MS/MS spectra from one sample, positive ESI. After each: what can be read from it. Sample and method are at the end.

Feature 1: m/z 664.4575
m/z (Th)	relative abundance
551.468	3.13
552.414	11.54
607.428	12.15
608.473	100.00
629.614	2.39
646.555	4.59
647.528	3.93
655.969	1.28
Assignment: Tentative composition C42H64O4P+. The selected precursor is its M+1 isotope peak. RT 2026 s.

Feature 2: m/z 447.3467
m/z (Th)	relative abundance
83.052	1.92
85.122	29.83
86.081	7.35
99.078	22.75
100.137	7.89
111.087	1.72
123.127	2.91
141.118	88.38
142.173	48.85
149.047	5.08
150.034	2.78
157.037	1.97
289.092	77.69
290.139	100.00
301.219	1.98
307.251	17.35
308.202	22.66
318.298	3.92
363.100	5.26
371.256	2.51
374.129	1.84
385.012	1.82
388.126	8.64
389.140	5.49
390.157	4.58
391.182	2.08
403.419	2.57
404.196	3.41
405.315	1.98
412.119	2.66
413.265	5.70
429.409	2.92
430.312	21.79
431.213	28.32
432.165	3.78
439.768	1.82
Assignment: Tentative composition C28H47O4+. A better scan would help confirm this. Some main peaks are unassigned, so the spectrum may be mixed. RT 2032 s.

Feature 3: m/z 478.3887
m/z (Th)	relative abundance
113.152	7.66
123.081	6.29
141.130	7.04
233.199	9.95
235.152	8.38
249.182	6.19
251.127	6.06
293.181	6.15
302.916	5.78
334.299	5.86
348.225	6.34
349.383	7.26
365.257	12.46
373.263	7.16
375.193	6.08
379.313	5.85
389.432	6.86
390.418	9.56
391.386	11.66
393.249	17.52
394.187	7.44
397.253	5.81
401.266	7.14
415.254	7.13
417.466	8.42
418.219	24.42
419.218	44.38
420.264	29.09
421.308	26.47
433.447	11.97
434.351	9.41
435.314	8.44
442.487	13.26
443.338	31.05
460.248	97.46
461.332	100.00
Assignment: Tentative composition C29H52NO4+. A better scan would help confirm this. RT 2034 s.

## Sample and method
Sample origin: Homo sapiens
Acquired on: LTQ Velos ETD
Clinical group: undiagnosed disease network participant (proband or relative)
Method: LC-MS/MS lipidomics positive mode
Material: blood plasma
Title: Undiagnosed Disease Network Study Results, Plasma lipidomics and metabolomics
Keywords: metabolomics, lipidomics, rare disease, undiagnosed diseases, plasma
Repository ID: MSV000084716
